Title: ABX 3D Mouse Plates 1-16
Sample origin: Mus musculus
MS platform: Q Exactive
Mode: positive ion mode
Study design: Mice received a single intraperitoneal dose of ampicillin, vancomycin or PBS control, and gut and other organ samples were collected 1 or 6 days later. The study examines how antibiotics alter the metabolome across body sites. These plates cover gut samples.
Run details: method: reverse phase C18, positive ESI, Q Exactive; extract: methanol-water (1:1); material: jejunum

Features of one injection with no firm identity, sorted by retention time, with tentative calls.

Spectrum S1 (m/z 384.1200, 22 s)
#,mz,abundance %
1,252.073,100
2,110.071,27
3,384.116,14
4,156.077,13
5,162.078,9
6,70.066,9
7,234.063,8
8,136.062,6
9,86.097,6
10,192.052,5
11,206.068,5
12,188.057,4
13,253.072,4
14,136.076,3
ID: Small ions: 162.078 C7H8N5+, 156.077 C6H10N3O2+, 136.062 C5H6N5+, 110.071 C5H8N3+, 86.097 C5H12N+, 70.066 C4H8N+.

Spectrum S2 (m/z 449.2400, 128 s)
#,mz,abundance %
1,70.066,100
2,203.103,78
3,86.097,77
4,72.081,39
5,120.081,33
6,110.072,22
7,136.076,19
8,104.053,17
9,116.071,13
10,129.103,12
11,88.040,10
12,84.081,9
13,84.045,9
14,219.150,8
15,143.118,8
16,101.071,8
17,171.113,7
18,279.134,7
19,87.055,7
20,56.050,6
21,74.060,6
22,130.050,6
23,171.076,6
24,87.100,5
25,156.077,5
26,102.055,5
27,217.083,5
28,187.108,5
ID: Best ion formula, uncertain: C22H33N4O6+. A better scan would help confirm this. (p = 0.55)

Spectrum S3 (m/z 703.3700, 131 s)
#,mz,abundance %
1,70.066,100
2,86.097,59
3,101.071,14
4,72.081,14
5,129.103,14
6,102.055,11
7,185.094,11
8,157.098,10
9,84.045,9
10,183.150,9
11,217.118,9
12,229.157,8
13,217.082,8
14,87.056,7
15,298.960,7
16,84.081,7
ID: Small ions: 157.098 C7H13N2O2+, 102.055 C4H8NO2+, 101.071 C4H9N2O+, 87.056 C3H7N2O+, 86.097 C5H12N+, 84.045 C4H6NO+, 72.081 C4H10N+, 70.066 C4H8N+.

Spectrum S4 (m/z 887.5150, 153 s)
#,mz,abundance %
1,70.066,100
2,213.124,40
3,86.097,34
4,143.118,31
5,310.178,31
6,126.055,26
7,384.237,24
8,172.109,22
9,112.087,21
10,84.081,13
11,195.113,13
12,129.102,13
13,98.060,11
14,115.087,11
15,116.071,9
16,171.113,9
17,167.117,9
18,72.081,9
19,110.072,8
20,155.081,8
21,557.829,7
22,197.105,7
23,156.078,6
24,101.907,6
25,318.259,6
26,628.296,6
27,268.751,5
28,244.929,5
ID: Small ions: 143.118 C7H15N2O+, 126.055 C6H8NO2+, 115.087 C5H11N2O+, 112.087 C5H10N3+, 98.060 C5H8NO+, 86.097 C5H12N+, 84.081 C5H10N+, 70.066 C4H8N+.

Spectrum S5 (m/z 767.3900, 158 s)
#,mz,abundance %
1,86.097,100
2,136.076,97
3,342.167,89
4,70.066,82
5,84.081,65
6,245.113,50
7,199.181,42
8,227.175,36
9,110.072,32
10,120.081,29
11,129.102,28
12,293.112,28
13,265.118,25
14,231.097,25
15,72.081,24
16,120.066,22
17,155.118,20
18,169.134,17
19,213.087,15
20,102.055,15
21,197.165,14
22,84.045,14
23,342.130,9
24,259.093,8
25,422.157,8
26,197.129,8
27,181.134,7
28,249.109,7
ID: Small ions: 136.076 C8H10NO+, 120.081 C8H10N+, 120.066 C4H10NO3+, 110.072 C5H8N3+, 86.097 C5H12N+, 84.081 C5H10N+, 72.081 C4H10N+, 70.066 C4H8N+.

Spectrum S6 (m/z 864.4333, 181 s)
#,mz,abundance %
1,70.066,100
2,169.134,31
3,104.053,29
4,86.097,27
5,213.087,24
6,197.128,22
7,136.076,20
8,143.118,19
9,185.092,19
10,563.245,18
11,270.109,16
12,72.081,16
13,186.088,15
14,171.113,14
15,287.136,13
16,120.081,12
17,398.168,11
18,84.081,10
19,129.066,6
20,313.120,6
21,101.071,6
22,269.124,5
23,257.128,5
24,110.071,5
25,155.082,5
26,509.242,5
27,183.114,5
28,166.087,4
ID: Small ions: 171.113 C8H15N2O2+, 169.134 C9H17N2O+, 143.118 C7H15N2O+, 136.076 C8H10NO+, 120.081 C8H10N+, 86.097 C5H12N+, 72.081 C4H10N+, 70.066 C4H8N+.

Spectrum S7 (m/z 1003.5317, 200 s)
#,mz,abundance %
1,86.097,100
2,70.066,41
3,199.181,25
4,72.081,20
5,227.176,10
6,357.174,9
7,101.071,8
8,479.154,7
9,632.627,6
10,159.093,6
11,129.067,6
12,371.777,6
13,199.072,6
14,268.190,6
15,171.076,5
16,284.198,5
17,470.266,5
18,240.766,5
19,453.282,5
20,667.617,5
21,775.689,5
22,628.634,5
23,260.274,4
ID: Small ions: 171.076 C7H11N2O3+, 101.071 C4H9N2O+, 86.097 C5H12N+, 72.081 C4H10N+, 70.066 C4H8N+.

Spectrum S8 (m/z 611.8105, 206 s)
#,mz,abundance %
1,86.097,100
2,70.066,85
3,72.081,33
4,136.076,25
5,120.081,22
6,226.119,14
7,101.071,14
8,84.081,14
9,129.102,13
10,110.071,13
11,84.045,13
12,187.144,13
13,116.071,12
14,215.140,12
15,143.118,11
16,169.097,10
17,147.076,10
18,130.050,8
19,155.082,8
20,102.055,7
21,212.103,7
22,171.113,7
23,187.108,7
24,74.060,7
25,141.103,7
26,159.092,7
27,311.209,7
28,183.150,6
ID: Small ions: 136.076 C8H10NO+, 120.081 C8H10N+, 110.071 C5H8N3+, 101.071 C4H9N2O+, 86.097 C5H12N+, 84.081 C5H10N+, 72.081 C4H10N+, 70.066 C4H8N+.
